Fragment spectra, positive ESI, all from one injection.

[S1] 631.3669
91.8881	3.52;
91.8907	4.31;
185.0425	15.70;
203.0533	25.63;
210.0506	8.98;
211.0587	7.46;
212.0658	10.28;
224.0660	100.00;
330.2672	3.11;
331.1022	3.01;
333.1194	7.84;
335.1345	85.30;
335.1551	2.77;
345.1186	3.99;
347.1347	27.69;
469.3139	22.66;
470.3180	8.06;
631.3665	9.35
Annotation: Best ion formula, uncertain: C30H56NaO12+. Elutes at 355 s.
Ranked candidates for C30H56O12 [M+Na]+: 10% CCCCCCCCCCCCCCCCCC(=O)OCC1(OC2OC(CO)C(O)C(O)C2O)OC(CO)C(O)C1O; 5% CCCCCCCCCCCCCCCCCC(=O)OC1C(OC2(CO)OC(CO)C(O)C2O)OC(CO)C(O)C1O; 4% CC(C)CCCCCCCCCCCCCCC(=O)OCC1(OC2OC(CO)C(O)C(O)C2O)OC(CO)C(O)C1O; 4% CCCCCCCCCCCCCCCCCC(=O)OCC1OC(OC2(CO)OC(CO)C(O)C2O)C(O)C(O)C1O; 77% other
Annotated peaks: m/z 185.0425 C6H10NaO5+; m/z 203.0533 C6H12NaO6+; m/z 211.0587 C8H12NaO5+; m/z 333.1194 C14H21O9+; m/z 335.1345 C14H23O9+; m/z 347.1347 C15H23O9+; m/z 469.3139 C24H46NaO7+; m/z 631.3665 precursor

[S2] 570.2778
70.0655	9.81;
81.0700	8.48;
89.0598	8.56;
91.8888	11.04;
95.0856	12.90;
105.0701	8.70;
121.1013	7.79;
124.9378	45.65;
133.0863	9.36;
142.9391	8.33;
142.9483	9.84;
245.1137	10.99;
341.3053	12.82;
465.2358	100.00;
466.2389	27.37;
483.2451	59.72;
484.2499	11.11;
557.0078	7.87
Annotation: Small ions: 133.0863 C6H13O3+, 121.1013 C9H13+, 105.0701 C8H9+, 95.0856 C7H11+, 89.0598 C4H9O2+, 81.0700 C6H9+, 70.0655 C4H8N+. No formula scored well. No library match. Elutes at 350 s.

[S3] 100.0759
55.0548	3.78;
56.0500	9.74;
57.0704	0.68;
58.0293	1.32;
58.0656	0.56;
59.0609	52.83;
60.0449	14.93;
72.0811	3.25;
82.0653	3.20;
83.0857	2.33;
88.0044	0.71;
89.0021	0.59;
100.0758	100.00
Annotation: The ion is C5H10NO+. Elutes at 374 s.

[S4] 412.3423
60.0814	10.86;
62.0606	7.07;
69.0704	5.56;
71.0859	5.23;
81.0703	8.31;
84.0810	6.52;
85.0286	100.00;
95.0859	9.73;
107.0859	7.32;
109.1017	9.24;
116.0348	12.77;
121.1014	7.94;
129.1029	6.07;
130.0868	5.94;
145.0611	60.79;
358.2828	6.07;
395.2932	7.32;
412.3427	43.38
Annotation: Tentatively the lipid CAR 17:1 (C24H46NO4, [M]+). Elutes at 321 s.
Annotated peaks: m/z 60.0814 C3H10N+; m/z 62.0606 C2H8NO+; m/z 69.0704 C5H9+; m/z 71.0859 C5H11+; m/z 81.0703 C6H9+; m/z 84.0810 C5H10N+; m/z 85.0286 C4H5O2+; m/z 95.0859 C7H11+; m/z 107.0859 C8H11+; m/z 109.1017 C8H13+; m/z 116.0348 C4H6NO3+; m/z 121.1014 C9H13+; m/z 130.0868 C6H12NO2+; m/z 412.3427 precursor

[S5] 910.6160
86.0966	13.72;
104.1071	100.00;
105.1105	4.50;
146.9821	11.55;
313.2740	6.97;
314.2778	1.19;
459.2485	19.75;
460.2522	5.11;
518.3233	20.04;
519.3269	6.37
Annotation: Small ions: 104.1071 C5H14NO+, 86.0966 C5H12N+. Possible markers: 104.1071 (choline). No formula scored well. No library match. Elutes at 315 s.

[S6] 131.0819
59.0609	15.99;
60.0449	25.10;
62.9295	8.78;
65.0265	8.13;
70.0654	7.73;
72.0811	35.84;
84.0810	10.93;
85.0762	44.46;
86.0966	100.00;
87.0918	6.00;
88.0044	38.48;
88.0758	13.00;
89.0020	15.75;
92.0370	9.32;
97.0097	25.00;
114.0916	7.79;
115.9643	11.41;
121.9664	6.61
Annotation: Ion C5H11N2O2+, likely [M+H]+ of C5H10N2O2; structure open. Some main peaks are unassigned, so the spectrum may be mixed. Elutes at 434 s.

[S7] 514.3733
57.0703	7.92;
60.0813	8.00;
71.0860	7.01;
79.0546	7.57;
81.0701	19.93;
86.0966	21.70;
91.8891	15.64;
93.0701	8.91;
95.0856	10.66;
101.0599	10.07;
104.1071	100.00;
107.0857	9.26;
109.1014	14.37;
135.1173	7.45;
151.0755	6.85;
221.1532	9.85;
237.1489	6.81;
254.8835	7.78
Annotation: Small ions: 135.1173 C10H15+, 109.1014 C8H13+, 107.0857 C8H11+, 104.1071 C5H14NO+, 101.0599 C5H9O2+, 95.0856 C7H11+, 93.0701 C7H9+, 86.0966 C5H12N+, 81.0701 C6H9+, 79.0546 C6H7+, 71.0860 C5H11+, 60.0813 C3H10N+, 57.0703 C4H9+. Possible markers: 104.1071 (choline), 86.0966 (leucine or isoleucine immonium). Formula candidates: C28H52NO7+, score 0.33. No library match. Elutes at 315 s.

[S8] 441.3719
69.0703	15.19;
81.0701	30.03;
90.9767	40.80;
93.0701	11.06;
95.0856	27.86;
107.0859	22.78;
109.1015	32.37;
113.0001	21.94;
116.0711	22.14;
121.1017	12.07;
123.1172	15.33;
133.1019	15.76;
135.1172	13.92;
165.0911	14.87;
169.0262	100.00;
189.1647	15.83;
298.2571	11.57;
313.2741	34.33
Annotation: Best ion formula, uncertain: C30H49O2+. Elutes at 378 s.
Annotated peaks: m/z 69.0703 C5H9+; m/z 81.0701 C6H9+; m/z 93.0701 C7H9+; m/z 95.0856 C7H11+; m/z 107.0859 C8H11+; m/z 109.1015 C8H13+; m/z 121.1017 C9H13+; m/z 123.1172 C9H15+; m/z 133.1019 C10H13+; m/z 135.1172 C10H15+; m/z 165.0911 C10H13O2+; m/z 189.1647 C14H21+

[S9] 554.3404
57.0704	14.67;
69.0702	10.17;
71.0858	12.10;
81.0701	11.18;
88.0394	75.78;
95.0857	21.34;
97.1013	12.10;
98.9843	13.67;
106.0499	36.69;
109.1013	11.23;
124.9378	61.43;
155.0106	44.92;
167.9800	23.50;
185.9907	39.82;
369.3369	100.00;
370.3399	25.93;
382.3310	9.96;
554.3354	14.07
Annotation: Small ions: 109.1013 C8H13+, 106.0499 C3H8NO3+, 97.1013 C7H13+, 95.0857 C7H11+, 88.0394 C3H6NO2+, 81.0701 C6H9+, 71.0858 C5H11+, 69.0702 C5H9+, 57.0704 C4H9+. No formula scored well. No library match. Elutes at 392 s.

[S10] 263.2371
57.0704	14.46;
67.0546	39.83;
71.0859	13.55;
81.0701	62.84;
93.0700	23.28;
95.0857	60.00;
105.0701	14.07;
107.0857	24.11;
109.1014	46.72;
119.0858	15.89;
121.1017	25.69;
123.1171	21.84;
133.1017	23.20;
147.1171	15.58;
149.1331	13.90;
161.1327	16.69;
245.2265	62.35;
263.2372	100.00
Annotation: The ion is C18H31O+. Elutes at 336 s.
Annotated peaks: m/z 57.0704 C4H9+; m/z 67.0546 C5H7+; m/z 71.0859 C5H11+; m/z 81.0701 C6H9+; m/z 93.0700 C7H9+; m/z 95.0857 C7H11+; m/z 105.0701 C8H9+; m/z 107.0857 C8H11+; m/z 109.1014 C8H13+; m/z 119.0858 C9H11+; m/z 121.1017 C9H13+; m/z 123.1171 C9H15+; m/z 133.1017 C10H13+; m/z 147.1171 C11H15+; m/z 149.1331 C11H17+; m/z 161.1327 C12H17+; m/z 245.2265 C18H29+ (loss of H2O); m/z 263.2372 precursor

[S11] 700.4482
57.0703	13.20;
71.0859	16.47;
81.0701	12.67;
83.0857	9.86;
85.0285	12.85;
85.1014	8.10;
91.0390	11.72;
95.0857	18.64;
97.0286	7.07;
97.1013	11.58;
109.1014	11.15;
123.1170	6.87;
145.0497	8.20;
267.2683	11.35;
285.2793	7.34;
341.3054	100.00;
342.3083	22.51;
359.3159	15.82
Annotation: Best ion formula, uncertain: C33H66NO14+. Elutes at 341 s.
Annotated peaks: m/z 57.0703 C4H9+; m/z 71.0859 C5H11+; m/z 81.0701 C6H9+; m/z 83.0857 C6H11+; m/z 85.0285 C4H5O2+; m/z 85.1014 C6H13+; m/z 91.0390 C3H7O3+; m/z 95.0857 C7H11+; m/z 97.0286 C5H5O2+; m/z 97.1013 C7H13+; m/z 109.1014 C8H13+; m/z 123.1170 C9H15+; m/z 145.0497 C6H9O4+; m/z 267.2683 C18H35O+; m/z 285.2793 C18H37O2+; m/z 341.3054 C21H41O3+; m/z 359.3159 C21H43O4+

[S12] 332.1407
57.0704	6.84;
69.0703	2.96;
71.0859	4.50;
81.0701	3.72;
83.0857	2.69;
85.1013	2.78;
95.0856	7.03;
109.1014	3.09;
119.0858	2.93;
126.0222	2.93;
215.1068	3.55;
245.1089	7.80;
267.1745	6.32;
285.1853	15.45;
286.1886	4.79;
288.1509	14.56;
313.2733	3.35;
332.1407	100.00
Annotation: Ion C17H19FN3O3+, likely [M+H]+ of C17H18FN3O3; structure open. Elutes at 310 s.
Annotated peaks: m/z 57.0704 C4H9+; m/z 69.0703 C5H9+; m/z 71.0859 C5H11+; m/z 81.0701 C6H9+; m/z 83.0857 C6H11+; m/z 85.1013 C6H13+; m/z 95.0856 C7H11+; m/z 109.1014 C8H13+; m/z 119.0858 C9H11+; m/z 215.1068 C14H15O2+; m/z 245.1089 C14H14FN2O+ (loss of C3H5NO2); m/z 288.1509 C16H19FN3O+ (loss of CO2); m/z 332.1407 precursor

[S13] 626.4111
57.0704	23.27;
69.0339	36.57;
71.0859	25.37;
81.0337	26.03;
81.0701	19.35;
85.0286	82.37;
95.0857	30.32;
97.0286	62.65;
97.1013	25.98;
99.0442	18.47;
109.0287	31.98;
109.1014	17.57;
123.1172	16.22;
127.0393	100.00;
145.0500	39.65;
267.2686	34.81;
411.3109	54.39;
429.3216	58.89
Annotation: Tentatively CCCCCCCCCCCCCCCCCC(=O)OCC1OC(OC2OC(CO)C(O)C(O)C2O)C(O)C(O)C1O or a related isomer (C30H56O12, [M+NH4]+). Elutes at 353 s.
Annotated peaks: m/z 57.0704 C4H9+; m/z 69.0339 C4H5O+; m/z 71.0859 C5H11+; m/z 81.0337 C5H5O+; m/z 81.0701 C6H9+; m/z 85.0286 C4H5O2+; m/z 95.0857 C7H11+; m/z 97.0286 C5H5O2+; m/z 97.1013 C7H13+; m/z 99.0442 C5H7O2+; m/z 109.0287 C6H5O2+; m/z 109.1014 C8H13+; m/z 123.1172 C9H15+; m/z 127.0393 C6H7O3+; m/z 145.0500 C6H9O4+; m/z 267.2686 C18H35O+; m/z 429.3216 C24H45O6+

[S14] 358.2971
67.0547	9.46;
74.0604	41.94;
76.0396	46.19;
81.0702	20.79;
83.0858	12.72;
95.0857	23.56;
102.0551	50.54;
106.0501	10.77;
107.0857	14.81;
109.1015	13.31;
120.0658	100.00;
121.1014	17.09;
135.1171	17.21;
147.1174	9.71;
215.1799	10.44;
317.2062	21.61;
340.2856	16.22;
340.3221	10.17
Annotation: Best ion formula, uncertain: C20H40NO4+. This scan alone may not settle the call. Elutes at 320 s.
Annotated peaks: m/z 67.0547 C5H7+; m/z 74.0604 C3H8NO+; m/z 76.0396 C2H6NO2+; m/z 81.0702 C6H9+; m/z 83.0858 C6H11+; m/z 95.0857 C7H11+; m/z 102.0551 C4H8NO2+; m/z 106.0501 C3H8NO3+; m/z 107.0857 C8H11+; m/z 109.1015 C8H13+; m/z 120.0658 C4H10NO3+; m/z 121.1014 C9H13+; m/z 135.1171 C10H15+; m/z 147.1174 C11H15+; m/z 340.2856 C20H38NO3+ (loss of H2O)

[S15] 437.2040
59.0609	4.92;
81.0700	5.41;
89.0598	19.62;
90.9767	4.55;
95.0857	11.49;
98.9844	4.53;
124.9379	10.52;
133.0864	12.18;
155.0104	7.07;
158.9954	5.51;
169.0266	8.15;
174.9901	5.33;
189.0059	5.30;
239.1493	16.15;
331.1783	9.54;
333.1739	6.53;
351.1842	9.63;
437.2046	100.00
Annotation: Best ion formula, uncertain: C20H29N4O7+. This spectrum alone may not be enough to confirm it. Elutes at 416 s.
Annotated peaks: m/z 59.0609 C2H7N2+; m/z 81.0700 C6H9+; m/z 89.0598 C4H9O2+; m/z 95.0857 C7H11+; m/z 133.0864 C6H13O3+; m/z 239.1493 C10H23O6+; m/z 437.2046 precursor

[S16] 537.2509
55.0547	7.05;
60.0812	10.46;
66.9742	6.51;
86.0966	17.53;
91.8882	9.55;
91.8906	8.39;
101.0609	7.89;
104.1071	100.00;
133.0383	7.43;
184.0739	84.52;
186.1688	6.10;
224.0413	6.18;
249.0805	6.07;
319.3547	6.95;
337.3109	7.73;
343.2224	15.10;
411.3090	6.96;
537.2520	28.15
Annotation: Small ions: 104.1071 C5H14NO+, 86.0966 C5H12N+, 60.0812 C3H10N+, 55.0547 C4H7+. Possible markers: 104.1071 (choline). No formula scored well. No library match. Elutes at 364 s.

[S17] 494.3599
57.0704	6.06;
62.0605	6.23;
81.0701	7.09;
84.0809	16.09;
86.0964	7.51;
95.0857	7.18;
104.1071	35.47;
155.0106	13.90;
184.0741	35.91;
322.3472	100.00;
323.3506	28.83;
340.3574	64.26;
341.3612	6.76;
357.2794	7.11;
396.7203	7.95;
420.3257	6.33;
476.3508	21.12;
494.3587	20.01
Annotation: Tentatively the lipid LPC O-17:1 (C25H52NO6P, [M+H]+). Elutes at 389 s.
Annotated peaks: m/z 57.0704 C4H9+; m/z 62.0605 C2H8NO+; m/z 81.0701 C6H9+; m/z 84.0809 C5H10N+; m/z 86.0964 C5H12N+; m/z 95.0857 C7H11+; m/z 104.1071 C5H14NO+; m/z 155.0106 C3H8O5P+; m/z 184.0741 C5H15NO4P+; m/z 322.3472 C22H44N+; m/z 340.3574 C22H46NO+; m/z 357.2794 C24H37O2+; m/z 420.3257 C22H47NO4P+ (loss of C3H6O2); m/z 476.3508 C25H51NO5P+ (loss of H2O); m/z 494.3587 precursor

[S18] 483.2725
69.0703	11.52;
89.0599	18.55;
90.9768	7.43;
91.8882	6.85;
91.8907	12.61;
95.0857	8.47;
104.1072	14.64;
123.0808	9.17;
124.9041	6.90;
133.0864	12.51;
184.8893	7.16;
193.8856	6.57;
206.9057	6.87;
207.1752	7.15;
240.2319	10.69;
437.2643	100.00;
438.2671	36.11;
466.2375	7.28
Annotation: Small ions: 133.0864 C6H13O3+, 123.0808 C8H11O+, 104.1072 C5H14NO+, 95.0857 C7H11+, 89.0599 C4H9O2+, 69.0703 C5H9+. Possible markers: 89.0599 (polyethylene glycol unit). No formula scored well. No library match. Elutes at 420 s.

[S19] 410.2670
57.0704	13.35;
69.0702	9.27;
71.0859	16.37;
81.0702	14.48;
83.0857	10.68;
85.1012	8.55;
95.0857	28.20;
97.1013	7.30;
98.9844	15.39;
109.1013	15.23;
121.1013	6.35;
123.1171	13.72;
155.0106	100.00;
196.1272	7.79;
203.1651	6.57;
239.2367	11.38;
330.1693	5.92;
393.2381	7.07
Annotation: Tentatively CPA(16:0/0:0), CCCCCCCCCCCCCCCC(=O)OCC1COP(=O)(O)O1 or a related isomer (C19H37O6P, [M+NH4]+). Elutes at 405 s.
Ranked candidates for C19H37O6P [M+NH4]+: 69% CPA(16:0/0:0), CCCCCCCCCCCCCCCC(=O)OCC1COP(=O)(O)O1; 31% other
Annotated peaks: m/z 57.0704 C4H9+; m/z 69.0702 C5H9+; m/z 71.0859 C5H11+; m/z 81.0702 C6H9+; m/z 83.0857 C6H11+; m/z 85.1012 C6H13+; m/z 95.0857 C7H11+; m/z 97.1013 C7H13+; m/z 98.9844 H4O4P+; m/z 109.1013 C8H13+; m/z 121.1013 C9H13+; m/z 123.1171 C9H15+; m/z 155.0106 C3H8O5P+; m/z 203.1651 C11H23O3+; m/z 239.2367 C16H31O+

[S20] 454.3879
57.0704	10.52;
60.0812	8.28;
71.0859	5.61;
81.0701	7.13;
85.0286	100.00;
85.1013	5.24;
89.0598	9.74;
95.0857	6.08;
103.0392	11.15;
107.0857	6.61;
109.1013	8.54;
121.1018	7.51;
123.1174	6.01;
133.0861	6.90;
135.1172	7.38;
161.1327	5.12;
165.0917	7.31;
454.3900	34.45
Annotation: Best ion formula, uncertain: C27H52NO4+. Class: Fatty Acyls. This scan alone may not settle the call. Elutes at 351 s.
Annotated peaks: m/z 57.0704 C4H9+; m/z 60.0812 C3H10N+; m/z 71.0859 C5H11+; m/z 81.0701 C6H9+; m/z 85.0286 C4H5O2+; m/z 85.1013 C6H13+; m/z 95.0857 C7H11+; m/z 103.0392 C4H7O3+; m/z 107.0857 C8H11+; m/z 109.1013 C8H13+; m/z 121.1018 C9H13+; m/z 123.1174 C9H15+; m/z 135.1172 C10H15+; m/z 161.1327 C12H17+; m/z 165.0917 C10H13O2+; m/z 454.3900 precursor

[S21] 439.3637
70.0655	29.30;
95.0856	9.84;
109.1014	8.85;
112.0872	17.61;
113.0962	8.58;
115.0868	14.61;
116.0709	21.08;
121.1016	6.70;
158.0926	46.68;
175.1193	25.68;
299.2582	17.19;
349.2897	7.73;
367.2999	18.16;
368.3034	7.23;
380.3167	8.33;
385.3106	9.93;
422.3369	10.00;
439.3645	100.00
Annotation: Tentatively the lipid FA 18:1 amide of arginine (C24H46N4O3, [M+H]+). Elutes at 304 s.
Annotated peaks: m/z 70.0655 C4H8N+; m/z 95.0856 C7H11+; m/z 109.1014 C8H13+; m/z 112.0872 C5H10N3+; m/z 113.0962 C7H13O+; m/z 115.0868 C5H11N2O+; m/z 116.0709 C5H10NO2+; m/z 121.1016 C9H13+; m/z 158.0926 C6H12N3O2+; m/z 175.1193 C6H15N4O2+; m/z 299.2582 C18H35O3+; m/z 367.2999 C24H37N3+•; m/z 380.3167 C23H42NO3+ (loss of CH5N3); m/z 385.3106 C24H39N3O+•; m/z 439.3645 precursor

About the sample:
Species: Homo sapiens
MS platform: Q Exactive
Preparation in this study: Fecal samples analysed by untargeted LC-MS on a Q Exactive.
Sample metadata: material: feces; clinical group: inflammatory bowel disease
Dataset: IBD Stool Samples Metabolomics
